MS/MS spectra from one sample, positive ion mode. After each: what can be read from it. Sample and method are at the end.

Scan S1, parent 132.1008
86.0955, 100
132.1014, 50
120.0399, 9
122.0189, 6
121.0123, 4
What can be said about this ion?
C6H14NO2+; most likely C6H13NO2 as [M+H]+. No structure assigned. Likely class: Carboxylic acids and derivatives. Retention 0.5 min.
Ranked candidates for C6H13NO2 [M+H]+: Isoleucine, CCC(C)C(N)C(=O)O (11%); none of these (89%)
Peak formulas, by exact mass: 86.0955 = C5H12N+ (CH2O2 lost); 132.1014 = C6H14NO2+ precursor

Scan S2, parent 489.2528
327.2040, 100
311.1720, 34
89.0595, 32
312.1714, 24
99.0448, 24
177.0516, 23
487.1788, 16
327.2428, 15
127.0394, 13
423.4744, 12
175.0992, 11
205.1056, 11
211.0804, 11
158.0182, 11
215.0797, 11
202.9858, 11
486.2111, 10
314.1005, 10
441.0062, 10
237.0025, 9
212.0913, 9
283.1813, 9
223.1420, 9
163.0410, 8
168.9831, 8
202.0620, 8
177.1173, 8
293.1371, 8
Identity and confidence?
Tentative composition C20H41O13+. This ion alone may not settle the call. Retention 1.6 min.

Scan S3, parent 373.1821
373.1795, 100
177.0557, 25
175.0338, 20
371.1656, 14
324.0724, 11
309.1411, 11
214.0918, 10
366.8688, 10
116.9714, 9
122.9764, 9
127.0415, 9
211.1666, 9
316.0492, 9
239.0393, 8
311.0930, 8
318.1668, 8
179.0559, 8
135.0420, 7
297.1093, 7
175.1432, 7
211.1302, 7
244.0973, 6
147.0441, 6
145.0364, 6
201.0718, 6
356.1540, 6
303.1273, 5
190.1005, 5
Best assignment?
Neutral losses: NH3 to 356.1540, C6H10O5 to 211.1302. Retention 1.7 min.

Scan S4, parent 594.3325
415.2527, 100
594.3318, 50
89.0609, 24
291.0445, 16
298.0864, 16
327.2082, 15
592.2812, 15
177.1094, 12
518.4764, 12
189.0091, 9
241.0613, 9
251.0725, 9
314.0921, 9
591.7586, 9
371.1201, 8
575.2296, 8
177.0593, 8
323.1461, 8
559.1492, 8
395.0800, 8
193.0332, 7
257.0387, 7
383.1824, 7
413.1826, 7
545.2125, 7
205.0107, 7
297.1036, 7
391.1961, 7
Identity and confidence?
Unknown. Retention 1.8 min.

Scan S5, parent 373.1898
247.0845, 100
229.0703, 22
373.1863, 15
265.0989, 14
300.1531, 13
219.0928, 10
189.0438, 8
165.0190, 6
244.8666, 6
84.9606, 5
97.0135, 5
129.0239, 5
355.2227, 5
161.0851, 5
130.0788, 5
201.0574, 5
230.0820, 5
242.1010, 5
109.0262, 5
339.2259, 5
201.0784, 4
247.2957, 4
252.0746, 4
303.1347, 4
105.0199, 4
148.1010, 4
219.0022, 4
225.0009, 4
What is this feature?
Tentative composition C24H25N2O2+. Retention 2.2 min.
Peak formulas, by exact mass: 247.0845 = C16H11N2O+; 265.0989 = C21H13+; 373.1863 = C24H25N2O2+ precursor

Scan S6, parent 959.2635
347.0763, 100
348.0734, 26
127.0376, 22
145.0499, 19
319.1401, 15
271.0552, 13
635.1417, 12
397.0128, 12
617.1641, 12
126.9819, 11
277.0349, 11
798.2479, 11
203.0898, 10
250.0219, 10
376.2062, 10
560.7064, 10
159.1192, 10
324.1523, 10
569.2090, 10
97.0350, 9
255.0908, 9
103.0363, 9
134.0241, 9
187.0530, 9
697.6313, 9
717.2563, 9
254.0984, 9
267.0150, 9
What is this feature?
Tentative composition C41H51O26+. This scan alone may not settle the call. Retention 2.7 min.
Peak formulas, by exact mass: 127.0376 = C6H7O3+; 145.0499 = C6H9O4+; 203.0898 = C9H15O5+; 277.0349 = C13H9O7+; 347.0763 = C17H15O8+; 635.1417 = C25H31O19+; 717.2563 = C32H45O18+

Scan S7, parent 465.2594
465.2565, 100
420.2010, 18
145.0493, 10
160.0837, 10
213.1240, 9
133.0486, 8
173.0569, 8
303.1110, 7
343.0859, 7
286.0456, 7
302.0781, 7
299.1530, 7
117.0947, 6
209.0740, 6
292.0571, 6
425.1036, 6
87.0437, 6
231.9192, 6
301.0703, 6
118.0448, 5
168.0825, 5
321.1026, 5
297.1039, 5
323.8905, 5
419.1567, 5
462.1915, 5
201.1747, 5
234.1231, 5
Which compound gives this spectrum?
Neutral losses: C2H7N to 420.2010. By mass alone: 87.0437 C4H7O2+. Retention 2.7 min.

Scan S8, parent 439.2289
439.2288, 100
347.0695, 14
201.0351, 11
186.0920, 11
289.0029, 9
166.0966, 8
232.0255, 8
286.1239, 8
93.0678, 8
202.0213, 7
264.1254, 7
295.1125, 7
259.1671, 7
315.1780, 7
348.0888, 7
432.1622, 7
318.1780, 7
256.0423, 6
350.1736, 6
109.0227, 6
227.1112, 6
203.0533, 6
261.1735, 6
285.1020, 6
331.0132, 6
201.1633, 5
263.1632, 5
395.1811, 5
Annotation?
Tentative composition C21H36NaO8+. Retention 2.9 min.

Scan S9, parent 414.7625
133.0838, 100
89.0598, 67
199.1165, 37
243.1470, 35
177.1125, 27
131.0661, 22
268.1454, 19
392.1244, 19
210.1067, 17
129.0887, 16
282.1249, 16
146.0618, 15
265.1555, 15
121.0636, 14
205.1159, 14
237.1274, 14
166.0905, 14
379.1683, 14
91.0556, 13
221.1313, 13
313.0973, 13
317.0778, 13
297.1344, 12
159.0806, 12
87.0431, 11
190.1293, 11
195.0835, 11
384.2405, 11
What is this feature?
By mass alone: 89.0598 C4H9O2+, 87.0431 C4H7O2+. Often a marker: 89.0598 (polyethylene glycol unit); isomers are possible. Retention 3.0 min.

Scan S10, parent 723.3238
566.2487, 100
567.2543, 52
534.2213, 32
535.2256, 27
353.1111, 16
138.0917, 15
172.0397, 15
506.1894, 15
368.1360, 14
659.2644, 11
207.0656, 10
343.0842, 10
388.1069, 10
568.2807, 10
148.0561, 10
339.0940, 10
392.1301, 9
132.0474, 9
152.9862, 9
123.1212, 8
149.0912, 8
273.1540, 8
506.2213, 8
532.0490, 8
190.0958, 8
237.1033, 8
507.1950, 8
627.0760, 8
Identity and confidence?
By mass alone: 149.0912 C5H13N2O3+, 138.0917 C8H12NO+. Retention 3.5 min.

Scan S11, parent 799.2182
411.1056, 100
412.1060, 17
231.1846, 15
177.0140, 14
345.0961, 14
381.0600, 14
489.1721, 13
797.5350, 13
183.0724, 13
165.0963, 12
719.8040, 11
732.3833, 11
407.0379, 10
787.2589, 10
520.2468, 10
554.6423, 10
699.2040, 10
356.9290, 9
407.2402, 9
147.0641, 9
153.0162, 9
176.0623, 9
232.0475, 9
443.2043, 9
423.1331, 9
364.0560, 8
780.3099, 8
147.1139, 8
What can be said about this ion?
Composition C40H40NaO16+; not identified further. This scan alone may not settle the call. Retention 4.4 min.
Peak formulas, by exact mass: 147.0641 = C6H11O4+; 153.0162 = C5H6NaO4+; 345.0961 = C18H17O7+; 381.0600 = C20H13O8+

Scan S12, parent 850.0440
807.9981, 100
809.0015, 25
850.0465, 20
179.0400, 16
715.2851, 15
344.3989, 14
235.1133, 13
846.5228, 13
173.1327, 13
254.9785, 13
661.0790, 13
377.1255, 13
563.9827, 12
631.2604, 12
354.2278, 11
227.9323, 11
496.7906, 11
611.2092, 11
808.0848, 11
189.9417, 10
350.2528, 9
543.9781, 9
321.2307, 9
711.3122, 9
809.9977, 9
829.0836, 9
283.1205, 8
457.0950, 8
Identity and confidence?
Neutral losses: C3H6 to 807.9981. By mass alone: 173.1327 C13H17+. Retention 6.7 min.

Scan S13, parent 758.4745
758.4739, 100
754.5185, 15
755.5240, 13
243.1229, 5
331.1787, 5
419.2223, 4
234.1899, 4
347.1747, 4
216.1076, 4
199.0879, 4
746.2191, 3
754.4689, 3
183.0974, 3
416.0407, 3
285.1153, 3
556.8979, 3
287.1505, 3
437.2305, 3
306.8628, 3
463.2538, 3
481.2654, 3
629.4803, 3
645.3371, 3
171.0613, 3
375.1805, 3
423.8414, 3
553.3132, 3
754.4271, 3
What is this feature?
Unknown. Retention 9.7 min.

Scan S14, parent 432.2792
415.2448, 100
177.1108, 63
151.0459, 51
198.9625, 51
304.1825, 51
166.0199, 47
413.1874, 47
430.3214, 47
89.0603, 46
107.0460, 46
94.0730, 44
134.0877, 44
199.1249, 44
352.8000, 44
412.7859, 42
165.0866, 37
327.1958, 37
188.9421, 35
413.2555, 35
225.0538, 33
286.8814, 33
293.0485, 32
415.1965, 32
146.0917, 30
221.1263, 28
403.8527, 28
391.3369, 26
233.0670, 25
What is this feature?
By mass alone: 146.0917 C5H12N3O2+, 89.0603 C4H9O2+. Often a marker: 89.0603 (polyethylene glycol unit); isomers are possible. Retention 10.8 min.

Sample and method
Organism: Citrus sinensis
Mass spectrometer: maXis 4G
This injection: extract: ethanol (100%); material: leaf
Study: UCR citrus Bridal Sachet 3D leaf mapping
